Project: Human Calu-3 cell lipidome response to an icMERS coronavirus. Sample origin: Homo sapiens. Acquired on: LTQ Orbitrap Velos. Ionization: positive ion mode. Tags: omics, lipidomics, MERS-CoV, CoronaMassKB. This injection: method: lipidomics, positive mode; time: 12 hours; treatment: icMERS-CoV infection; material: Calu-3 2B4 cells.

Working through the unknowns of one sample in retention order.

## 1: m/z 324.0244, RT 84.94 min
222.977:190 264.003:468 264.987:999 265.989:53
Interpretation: Mass differences fit C2H4O2 to 264.003. Tentative formulas, best first: C11H12NNaO7P+ (84% of fragment height); C6H16NO10P2+ (84% of fragment height). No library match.

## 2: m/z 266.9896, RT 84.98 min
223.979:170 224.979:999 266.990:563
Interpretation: Likely inorganic or metal-containing ion.

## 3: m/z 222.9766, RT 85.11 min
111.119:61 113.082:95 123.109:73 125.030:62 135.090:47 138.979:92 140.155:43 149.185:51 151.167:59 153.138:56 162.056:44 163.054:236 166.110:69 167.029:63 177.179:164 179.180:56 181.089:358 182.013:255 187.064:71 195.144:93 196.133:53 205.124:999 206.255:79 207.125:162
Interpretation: Likely inorganic or metal-containing ion. A better scan would help confirm this.

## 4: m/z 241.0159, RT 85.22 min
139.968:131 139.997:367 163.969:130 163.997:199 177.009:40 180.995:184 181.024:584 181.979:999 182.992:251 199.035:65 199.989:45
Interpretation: Probably not a sample metabolite as such: calcium adduct ion, CaC4H13N2O5S+.

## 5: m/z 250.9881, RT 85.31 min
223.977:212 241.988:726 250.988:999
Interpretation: Likely inorganic or metal-containing ion.

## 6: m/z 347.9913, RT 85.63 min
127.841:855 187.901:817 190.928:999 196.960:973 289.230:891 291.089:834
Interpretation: Likely inorganic or metal-containing ion.

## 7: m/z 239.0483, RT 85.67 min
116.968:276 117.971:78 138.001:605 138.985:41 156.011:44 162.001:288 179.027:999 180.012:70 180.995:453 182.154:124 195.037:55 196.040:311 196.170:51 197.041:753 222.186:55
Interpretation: Likely inorganic or metal-containing ion. A better scan would help confirm this.

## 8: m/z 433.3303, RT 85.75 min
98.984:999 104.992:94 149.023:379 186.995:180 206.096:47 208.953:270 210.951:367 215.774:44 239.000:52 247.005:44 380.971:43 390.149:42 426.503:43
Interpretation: Tentative composition C27H45O4+. A better scan would help confirm this. Much of the strong signal is not assigned to this ion.

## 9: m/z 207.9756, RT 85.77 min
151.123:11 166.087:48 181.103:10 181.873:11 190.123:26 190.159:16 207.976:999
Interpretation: No formula scored well. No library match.

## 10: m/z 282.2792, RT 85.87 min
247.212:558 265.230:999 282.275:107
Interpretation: Tentative composition C18H36NO+. Much of the strong signal is not assigned to this ion.

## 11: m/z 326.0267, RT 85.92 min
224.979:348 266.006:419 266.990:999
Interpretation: Mass differences fit C2H4O2 to 266.006. Tentative formulas, best first: C12H12N3O4S2+ (89% of fragment height); C14H7F3NO5+ (91% of fragment height). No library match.

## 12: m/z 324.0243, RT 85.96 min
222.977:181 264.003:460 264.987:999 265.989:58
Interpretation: Mass differences fit C2H4O2 to 264.003. Tentative formulas, best first: C8H16KNO8P+ (82% of fragment height). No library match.

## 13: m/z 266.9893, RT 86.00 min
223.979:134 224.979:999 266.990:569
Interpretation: Likely inorganic or metal-containing ion.

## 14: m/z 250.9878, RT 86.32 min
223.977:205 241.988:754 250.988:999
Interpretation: Likely inorganic or metal-containing ion.

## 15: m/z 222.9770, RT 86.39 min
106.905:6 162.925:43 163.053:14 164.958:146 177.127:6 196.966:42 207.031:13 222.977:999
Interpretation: Likely inorganic or metal-containing ion.

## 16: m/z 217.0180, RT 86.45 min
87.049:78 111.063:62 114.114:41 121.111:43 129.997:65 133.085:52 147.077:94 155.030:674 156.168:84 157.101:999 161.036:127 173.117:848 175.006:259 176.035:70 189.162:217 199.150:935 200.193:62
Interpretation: No formula scored well. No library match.

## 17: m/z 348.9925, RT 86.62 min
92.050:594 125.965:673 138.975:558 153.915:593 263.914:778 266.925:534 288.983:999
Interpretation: Likely inorganic or metal-containing ion.

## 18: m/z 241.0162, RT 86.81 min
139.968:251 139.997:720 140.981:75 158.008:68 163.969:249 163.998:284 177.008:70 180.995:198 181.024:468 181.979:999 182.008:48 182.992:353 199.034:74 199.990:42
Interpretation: Probably not a sample metabolite as such: calcium adduct ion, CaC4H13N2O5S+.

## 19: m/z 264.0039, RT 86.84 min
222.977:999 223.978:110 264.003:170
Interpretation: Likely inorganic or metal-containing ion.
